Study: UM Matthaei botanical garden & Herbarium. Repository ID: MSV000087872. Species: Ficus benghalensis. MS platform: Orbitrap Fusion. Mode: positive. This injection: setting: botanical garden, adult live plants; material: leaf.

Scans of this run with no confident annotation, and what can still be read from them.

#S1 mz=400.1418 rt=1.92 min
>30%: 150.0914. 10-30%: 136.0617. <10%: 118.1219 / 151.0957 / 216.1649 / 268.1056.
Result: Fragments with one fitting formula: 150.0914 C9H12NO+, 136.0617 C5H6N5+.

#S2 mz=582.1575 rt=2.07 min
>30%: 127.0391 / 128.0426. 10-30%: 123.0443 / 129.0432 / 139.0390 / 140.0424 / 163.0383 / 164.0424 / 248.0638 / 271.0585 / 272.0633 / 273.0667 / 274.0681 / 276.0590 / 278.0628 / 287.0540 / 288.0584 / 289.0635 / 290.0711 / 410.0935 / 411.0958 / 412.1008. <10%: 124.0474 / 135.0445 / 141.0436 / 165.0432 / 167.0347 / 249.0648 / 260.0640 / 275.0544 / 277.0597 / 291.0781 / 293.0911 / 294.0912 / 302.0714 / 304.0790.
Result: Fragments with one fitting formula: 139.0390 C7H7O3+, 127.0391 C6H7O3+, 123.0443 C7H7O2+.

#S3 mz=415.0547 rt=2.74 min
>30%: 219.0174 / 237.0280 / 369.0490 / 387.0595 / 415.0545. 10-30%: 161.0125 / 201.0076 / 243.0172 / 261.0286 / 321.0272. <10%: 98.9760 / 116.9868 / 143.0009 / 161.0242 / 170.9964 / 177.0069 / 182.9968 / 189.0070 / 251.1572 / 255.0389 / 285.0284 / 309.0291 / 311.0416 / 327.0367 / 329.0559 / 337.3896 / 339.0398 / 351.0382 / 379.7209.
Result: Reads as metal adduct ion.

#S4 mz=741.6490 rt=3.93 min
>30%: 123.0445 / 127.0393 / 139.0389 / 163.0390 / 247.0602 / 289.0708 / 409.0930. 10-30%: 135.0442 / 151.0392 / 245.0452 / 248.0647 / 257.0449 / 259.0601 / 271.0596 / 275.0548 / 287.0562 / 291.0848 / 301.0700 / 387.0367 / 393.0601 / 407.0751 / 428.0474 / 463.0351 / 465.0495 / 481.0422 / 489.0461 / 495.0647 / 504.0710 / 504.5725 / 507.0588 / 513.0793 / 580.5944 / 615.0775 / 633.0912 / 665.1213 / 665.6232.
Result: Fragments with one fitting formula: 139.0389 C7H7O3+, 127.0393 C6H7O3+, 123.0445 C7H7O2+.

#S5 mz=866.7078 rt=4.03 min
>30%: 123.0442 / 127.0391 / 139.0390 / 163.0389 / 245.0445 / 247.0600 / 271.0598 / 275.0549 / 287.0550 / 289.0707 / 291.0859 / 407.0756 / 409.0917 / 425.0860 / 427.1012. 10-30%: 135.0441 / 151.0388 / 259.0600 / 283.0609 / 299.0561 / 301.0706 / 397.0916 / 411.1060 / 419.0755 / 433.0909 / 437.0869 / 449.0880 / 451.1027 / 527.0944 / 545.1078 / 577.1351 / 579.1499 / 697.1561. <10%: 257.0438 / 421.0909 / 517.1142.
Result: Fragments with one fitting formula: 151.0388 C8H7O3+, 139.0390 C7H7O3+, 127.0391 C6H7O3+, 123.0442 C7H7O2+.

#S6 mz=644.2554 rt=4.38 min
>30%: 151.0752 [C9H11O2+] / 207.1016 [C12H15O3+] / 287.1271 / 331.1536 [C19H23O5+]. 10-30%: 137.0599 [C8H9O2+] / 161.0600 [C10H9O2+] / 163.0752 [C10H11O2+] / 181.0861 [C10H13O3+] / 189.0907 [C12H13O2+] / 313.1430 [C19H21O4+] / 343.1548 [C20H23O5+]. <10%: 51.0795 / 82.8722 / 214.9536 / 219.1011 [C13H15O3+] / 272.7634 / 272.7992 / 285.1117 [C17H17O4+] / 311.1281 [C19H19O4+].
Result: Ion formula probably C29H42NO15+. A better scan would help confirm this.

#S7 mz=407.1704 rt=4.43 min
>30%: 193.0860 [C11H13O3+] / 211.0966 [C11H15O4+]. 10-30%: 163.0755 [C10H11O2+] / 181.0504 [C9H9O4+] / 181.0870 [C10H13O3+] / 208.0740 [C11H12O4+•] / 225.0770 [C11H13O5+] / 226.0843 [C11H14O5+•] / 245.0448 [C13H9O5+]. <10%: 83.0500 [C5H7O+] / 137.0597 [C8H9O2+] / 145.8737 / 151.0396 [C8H7O3+] / 161.0606 [C10H9O2+] / 167.0706 [C9H11O3+] / 189.0913 [C12H13O2+] / 193.0498 [C10H9O4+] / 207.1021 [C12H15O3+] / 379.0828.
Result: Tentatively COc1cc(CCCO)ccc1OC(CO)C(=O)c1cc(OC)c(O)c(OC)c1 or a related isomer (C21H26O8, [M+H]+).
Ranked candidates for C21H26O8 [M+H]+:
  COc1cc(CCCO)ccc1OC(CO)C(=O)c1cc(OC)c(O)c(OC)c1 0.26
  not listed 0.74

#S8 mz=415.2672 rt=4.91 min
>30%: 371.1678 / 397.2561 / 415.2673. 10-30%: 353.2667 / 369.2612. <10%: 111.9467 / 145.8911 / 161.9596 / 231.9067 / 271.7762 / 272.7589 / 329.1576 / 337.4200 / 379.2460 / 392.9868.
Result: Neutral losses: H2O to 397.2561, CH2O2 to 369.2612.

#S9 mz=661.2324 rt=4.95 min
>30%: 251.1253 [C12H20NaO4+] / 413.1781 [C18H30NaO9+] / 499.1788 [C21H32NaO12+] / 661.2322 [precursor]. 10-30%: 271.0421 [C9H12NaO8+]. <10%: 53.9663 / 96.9704 / 193.8141 / 227.0526 [C8H12NaO6+] / 455.1886 [C20H32NaO10+] / 558.8211 / 617.2376.
Result: Ion formula probably C27H42NaO17+.

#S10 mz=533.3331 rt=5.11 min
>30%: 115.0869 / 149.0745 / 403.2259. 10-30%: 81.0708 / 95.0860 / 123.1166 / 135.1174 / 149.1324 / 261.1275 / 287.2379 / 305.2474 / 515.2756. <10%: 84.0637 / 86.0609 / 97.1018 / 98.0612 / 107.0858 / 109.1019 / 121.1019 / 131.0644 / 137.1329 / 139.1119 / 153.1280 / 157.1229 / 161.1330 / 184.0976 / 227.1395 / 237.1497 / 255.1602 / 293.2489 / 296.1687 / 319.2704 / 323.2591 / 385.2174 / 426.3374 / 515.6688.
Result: Fragments with one fitting formula: 161.1330 C12H17+, 157.1229 C9H17O2+, 153.1280 C10H17O+, 149.1324 C11H17+, 139.1119 C9H15O+, 137.1329 C10H17+, 135.1174 C10H15+, 123.1166 C9H15+, 115.0869 C5H11N2O+, 107.0858 C8H11+, 95.0860 C7H11+.

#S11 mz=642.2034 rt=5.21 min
>30%: 69.0342 [C4H5O+] / 85.0290 [C4H5O2+] / 91.0547 [C7H7+] / 97.0288 [C5H5O2+] / 105.0186 [C3H5O4+] / 109.0288 [C6H5O2+] / 115.0392 [C5H7O3+] / 127.0391 [C6H7O3+] / 145.0495 [C6H9O4+] / 335.0905. 10-30%: 87.0086 [C3H3O3+] / 87.0447 [C4H7O2+] / 99.0448 [C5H7O2+] / 133.0502 [C5H9O4+] / 139.0395 [C7H7O3+] / 159.0298 [C6H7O5+] / 177.0552 [C10H9O3+] / 223.0597 [C11H11O5+] / 231.0493 [C9H11O7+] / 241.0717 [C11H13O6+] / 269.0804 [C16H13O4+] / 293.0821 [C18H13O4+] / 311.0920 [C18H15O5+] / 327.0712 [C14H15O9+] / 345.0831 / 353.1027 [C20H17O6+] / 363.0925 [C14H19O11+]. <10%: 81.0341 [C5H5O+] / 189.0406 [C7H9O6+] / 205.0500 [C11H9O4+] / 213.0391 [C9H9O6+] / 245.0443 [C13H9O5+] / 273.0641 / 309.0612 [C14H13O8+] / 439.1056 / 457.1136.
Result: Likely formula C28H32O16 ([M+NH4]+, ion C28H36NO16+).

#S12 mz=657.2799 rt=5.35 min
>30%: 285.0999 [C17H14N2NaO+] / 303.1114 [C17H16N2NaO2+] / 429.1432 [C23H22N2NaO5+]. 10-30%: 267.0915 [C19H11N2+]. <10%: 58.9013 / 60.9909 / 87.9085 / 100.1083 / 147.0916 [C9H11N2+] / 285.0722 [C11H13N2O7+] / 447.1534 [C23H24N2NaO6+].
Result: Ion formula probably C35H42N2NaO9+. Another ion of the same compound would help confirm this.

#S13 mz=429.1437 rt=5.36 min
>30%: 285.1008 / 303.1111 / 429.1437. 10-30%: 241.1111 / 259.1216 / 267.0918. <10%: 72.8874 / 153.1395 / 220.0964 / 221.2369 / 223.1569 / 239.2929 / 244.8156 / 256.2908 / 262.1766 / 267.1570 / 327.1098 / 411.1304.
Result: Neutral losses: C6H10O5 to 267.0918.

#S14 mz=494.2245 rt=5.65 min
>30%: 85.0289 [C4H5O2+] / 127.0391 [C6H7O3+] / 165.1274 [C11H17O+] / 229.1434 [C12H21O4+]. 10-30%: 97.0288 [C5H5O2+] / 105.0186 [C3H5O4+] / 109.0287 [C6H5O2+] / 145.0495 [C6H9O4+] / 147.1169 [C11H15+] / 159.0287 [C6H7O5+] / 183.1380 [C11H19O2+] / 211.1330 [C12H19O3+] / 231.0502 [C9H11O7+]. <10%: 55.0188 / 57.0343 / 69.0342 / 69.0706 / 73.0291 / 81.0341 / 81.0706 / 87.0082 [C3H3O3+] / 99.0445 [C5H7O2+] / 99.0806 / 105.0705 / 108.0448 / 121.1011 / 123.1172 [C9H15+] / 126.0552 / 147.0287 / 193.1223 [C12H17O2+] / 213.0385 / 230.0658 / 248.0765 / 249.0612 / 266.0873 / 423.1666.
Result: Likely formula C21H32O12 ([M+NH4]+, ion C21H36NO12+).

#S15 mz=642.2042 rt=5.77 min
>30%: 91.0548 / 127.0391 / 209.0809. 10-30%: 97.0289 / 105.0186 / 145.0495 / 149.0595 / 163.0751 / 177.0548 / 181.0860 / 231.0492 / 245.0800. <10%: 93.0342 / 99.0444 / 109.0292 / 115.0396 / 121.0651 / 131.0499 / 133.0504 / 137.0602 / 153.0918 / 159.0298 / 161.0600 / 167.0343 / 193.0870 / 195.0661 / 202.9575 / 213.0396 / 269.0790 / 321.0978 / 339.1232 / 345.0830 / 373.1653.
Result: Fragments with one fitting formula: 145.0495 C6H9O4+, 137.0602 C8H9O2+, 127.0391 C6H7O3+, 105.0186 C3H5O4+, 97.0289 C5H5O2+, 91.0548 C7H7+.

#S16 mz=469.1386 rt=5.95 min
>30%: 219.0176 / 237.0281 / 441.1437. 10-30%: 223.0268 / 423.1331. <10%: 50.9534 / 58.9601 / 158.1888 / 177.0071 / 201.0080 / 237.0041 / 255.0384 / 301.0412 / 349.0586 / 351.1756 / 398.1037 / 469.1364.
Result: Neutral losses: CO to 441.1437, CH2O2 to 423.1331.
